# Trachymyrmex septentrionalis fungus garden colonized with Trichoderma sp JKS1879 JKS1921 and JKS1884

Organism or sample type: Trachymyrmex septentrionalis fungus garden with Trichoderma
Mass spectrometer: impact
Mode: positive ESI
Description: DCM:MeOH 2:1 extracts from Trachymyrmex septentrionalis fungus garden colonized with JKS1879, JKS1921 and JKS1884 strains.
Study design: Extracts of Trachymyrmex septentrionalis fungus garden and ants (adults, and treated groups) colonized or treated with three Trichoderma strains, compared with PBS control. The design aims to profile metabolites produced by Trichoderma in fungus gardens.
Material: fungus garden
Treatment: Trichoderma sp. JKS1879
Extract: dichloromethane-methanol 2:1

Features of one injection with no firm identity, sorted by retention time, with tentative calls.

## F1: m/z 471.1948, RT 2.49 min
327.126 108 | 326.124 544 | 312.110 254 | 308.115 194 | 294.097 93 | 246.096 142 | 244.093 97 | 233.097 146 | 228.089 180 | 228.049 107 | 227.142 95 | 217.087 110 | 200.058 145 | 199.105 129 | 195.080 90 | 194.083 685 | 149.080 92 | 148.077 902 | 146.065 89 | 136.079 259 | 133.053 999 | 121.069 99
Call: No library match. Ranked ion formulas (unconfirmed): C25H31N2O5S+ (95% of fragment height).

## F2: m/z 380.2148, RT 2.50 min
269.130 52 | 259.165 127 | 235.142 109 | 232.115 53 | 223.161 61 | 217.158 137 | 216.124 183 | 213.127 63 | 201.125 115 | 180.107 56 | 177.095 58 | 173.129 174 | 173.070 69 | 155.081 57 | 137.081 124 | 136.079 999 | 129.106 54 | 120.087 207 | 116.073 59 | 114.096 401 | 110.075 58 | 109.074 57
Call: Composition C19H30N3O5+; not identified further. This scan alone may not settle the call. Much of the strong signal is not assigned to this ion.

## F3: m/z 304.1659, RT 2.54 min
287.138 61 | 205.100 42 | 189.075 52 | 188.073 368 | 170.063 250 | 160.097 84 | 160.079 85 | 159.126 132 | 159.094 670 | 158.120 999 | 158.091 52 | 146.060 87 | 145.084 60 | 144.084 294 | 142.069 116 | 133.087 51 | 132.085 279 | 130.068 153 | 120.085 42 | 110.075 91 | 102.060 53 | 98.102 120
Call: Tentative composition C16H22N3O3+. Much of the strong signal is not assigned to this ion.

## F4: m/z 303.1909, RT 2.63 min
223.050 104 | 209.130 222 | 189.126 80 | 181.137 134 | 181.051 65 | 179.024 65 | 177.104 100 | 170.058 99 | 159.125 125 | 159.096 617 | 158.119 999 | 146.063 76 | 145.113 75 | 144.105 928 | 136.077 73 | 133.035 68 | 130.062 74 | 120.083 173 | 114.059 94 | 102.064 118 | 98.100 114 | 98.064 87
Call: Tentative composition C14H27N2O5+. This scan alone may not settle the call. Much of the strong signal is not assigned to this ion.

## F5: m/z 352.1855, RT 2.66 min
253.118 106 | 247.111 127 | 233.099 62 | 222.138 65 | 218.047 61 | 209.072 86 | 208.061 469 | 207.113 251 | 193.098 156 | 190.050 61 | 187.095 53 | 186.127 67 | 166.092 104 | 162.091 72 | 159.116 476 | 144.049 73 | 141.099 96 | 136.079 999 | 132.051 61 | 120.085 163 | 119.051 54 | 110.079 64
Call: Composition C17H26N3O5+; not identified further. This scan alone may not settle the call.

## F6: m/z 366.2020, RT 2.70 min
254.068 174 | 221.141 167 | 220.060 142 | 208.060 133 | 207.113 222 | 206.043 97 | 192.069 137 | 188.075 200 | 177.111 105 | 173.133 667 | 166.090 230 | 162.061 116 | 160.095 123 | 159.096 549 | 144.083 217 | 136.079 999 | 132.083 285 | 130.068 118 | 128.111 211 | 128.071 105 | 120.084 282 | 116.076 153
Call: Tentative composition C18H28N3O5+. Much of the strong signal is not assigned to this ion.

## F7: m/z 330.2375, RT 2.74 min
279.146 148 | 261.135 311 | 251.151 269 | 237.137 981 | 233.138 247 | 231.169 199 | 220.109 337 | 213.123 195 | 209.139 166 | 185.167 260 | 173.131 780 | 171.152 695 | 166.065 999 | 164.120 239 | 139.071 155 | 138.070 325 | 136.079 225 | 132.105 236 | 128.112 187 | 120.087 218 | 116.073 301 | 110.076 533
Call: Tentative composition C16H32N3O4+. This scan alone may not settle the call.

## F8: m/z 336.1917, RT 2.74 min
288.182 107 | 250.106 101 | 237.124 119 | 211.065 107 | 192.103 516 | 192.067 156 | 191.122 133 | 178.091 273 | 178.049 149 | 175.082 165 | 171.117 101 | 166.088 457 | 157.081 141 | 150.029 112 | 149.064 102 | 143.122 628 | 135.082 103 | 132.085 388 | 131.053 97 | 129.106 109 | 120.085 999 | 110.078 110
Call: Ion C17H26N3O4+, likely [M+H]+ of C17H25N3O4; structure open. Much of the strong signal is not assigned to this ion.

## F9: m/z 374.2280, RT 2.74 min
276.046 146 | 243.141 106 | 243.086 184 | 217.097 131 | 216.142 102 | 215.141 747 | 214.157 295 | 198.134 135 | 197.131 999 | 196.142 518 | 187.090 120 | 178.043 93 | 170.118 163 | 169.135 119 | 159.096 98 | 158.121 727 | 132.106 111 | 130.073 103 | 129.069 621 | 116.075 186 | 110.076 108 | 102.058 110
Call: Tentative composition C17H32N3O6+. This scan alone may not settle the call.

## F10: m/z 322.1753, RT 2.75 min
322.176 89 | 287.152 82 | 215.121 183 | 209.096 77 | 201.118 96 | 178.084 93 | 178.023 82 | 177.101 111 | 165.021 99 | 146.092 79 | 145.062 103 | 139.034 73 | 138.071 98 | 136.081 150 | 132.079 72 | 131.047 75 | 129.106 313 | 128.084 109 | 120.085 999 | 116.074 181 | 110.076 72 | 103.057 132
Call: Tentative composition C16H24N3O4+. This scan alone may not settle the call. Much of the strong signal is not assigned to this ion.

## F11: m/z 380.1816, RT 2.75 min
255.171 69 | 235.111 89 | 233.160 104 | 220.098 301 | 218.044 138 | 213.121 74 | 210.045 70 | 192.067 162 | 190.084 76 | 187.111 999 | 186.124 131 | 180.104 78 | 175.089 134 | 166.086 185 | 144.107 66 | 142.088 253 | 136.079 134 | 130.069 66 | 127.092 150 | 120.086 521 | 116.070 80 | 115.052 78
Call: Tentative composition C18H26N3O6+. (p = 0.58).
Fragment ions: 255.171: C13H23N2O3+; 220.098: C12H14NO3+; 218.044: C11H8NO4+; 192.067: C10H10NO3+; 190.084: C6H12N3O4+; 187.111: C11H13N3+•; 186.124: C8H16N3O2+; 166.086: C9H12NO2+
Ranked candidates for C18H25N3O6 [M+H]+: 20% Val-Asp-Phe, CC(C)C(N)C(=O)NC(CC(=O)O)C(=O)NC(Cc1ccccc1)C(=O)O; 15% Asp-Val-Phe, CC(C)C(NC(=O)C(N)CC(=O)O)C(=O)NC(Cc1ccccc1)C(=O)O; 65% not listed

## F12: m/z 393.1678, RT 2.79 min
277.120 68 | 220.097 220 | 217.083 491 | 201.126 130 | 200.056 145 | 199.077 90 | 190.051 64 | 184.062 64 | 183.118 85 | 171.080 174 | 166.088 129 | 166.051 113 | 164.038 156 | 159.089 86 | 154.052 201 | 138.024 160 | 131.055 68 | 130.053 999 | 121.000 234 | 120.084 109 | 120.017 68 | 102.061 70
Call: Ion C16H29N2O7S+, likely [M+H]+ of C16H28N2O7S; structure open. (p = 0.85).
Fragment ions: 277.120: C14H17N2O4+; 217.083: C8H13N2O5+; 201.126: C9H17N2O3+; 200.056: C8H10NO5+; 190.051: C10H8NO3+; 184.062: C8H10NO4+; 183.118: C14H15+; 166.088: C9H12NO2+; 166.051: C8H8NO3+; 164.038: C5H10NO3S+; 154.052: C10H6N2+•; 138.024: C6H6N2S+•; 130.053: C8H6N2+•; 120.084: C5H14NS+

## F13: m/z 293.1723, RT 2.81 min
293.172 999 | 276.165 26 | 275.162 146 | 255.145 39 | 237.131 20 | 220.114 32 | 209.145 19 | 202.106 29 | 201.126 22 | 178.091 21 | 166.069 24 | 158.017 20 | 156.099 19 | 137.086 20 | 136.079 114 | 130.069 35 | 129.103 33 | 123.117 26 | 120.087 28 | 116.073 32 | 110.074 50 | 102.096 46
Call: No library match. Ranked ion formulas (unconfirmed): C13H29N2OS2+ (43% of fragment height). Losses from the precursor: H2O to 275.162.

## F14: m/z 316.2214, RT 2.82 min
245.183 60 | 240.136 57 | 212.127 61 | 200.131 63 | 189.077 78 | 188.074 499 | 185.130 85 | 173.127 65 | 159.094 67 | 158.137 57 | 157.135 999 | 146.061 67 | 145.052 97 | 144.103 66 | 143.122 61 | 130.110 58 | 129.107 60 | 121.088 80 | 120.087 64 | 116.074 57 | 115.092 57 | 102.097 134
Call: Tentative composition C15H30N3O4+. This scan alone may not settle the call. (p = 0.82).
Fragment ions: 185.130: C9H17N2O2+; 157.135: C8H17N2O+; 146.061: C9H8NO+; 144.103: C7H14NO2+
Ranked candidates for C15H29N3O4 [M+H]+: 7% Ala-Leu-Ile, CCC(C)C(NC(=O)C(CC(C)C)NC(=O)C(C)N)C(=O)O; 6% Ala-Ile-Ile, CCC(C)C(NC(=O)C(NC(=O)C(C)N)C(C)CC)C(=O)O; 6% Ala-Leu-Leu, CC(C)CC(NC(=O)C(CC(C)C)NC(=O)C(C)N)C(=O)O; 5% Ala-Ile-Leu, CCC(C)C(NC(=O)C(C)N)C(=O)NC(CC(C)C)C(=O)O; 76% not listed

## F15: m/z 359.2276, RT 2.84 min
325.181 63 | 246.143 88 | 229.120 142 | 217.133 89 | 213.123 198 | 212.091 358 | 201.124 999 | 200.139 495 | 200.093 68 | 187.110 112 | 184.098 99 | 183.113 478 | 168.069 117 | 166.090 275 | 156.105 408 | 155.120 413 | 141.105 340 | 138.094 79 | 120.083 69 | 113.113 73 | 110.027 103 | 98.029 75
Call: Ion C16H31N4O5+, likely [M+H]+ of C16H30N4O5; structure open. (p = 0.87).
Fragment ions: 229.120: C10H17N2O4+; 217.133: C13H17N2O+; 201.124: C9H17N2O3+; 200.139: C9H18N3O2+; 200.093: C9H14NO4+; 187.110: C8H15N2O3+; 184.098: C9H14NO3+; 183.113: C9H15N2O2+; 168.069: C11H8N2+•; 155.120: C8H15N2O+
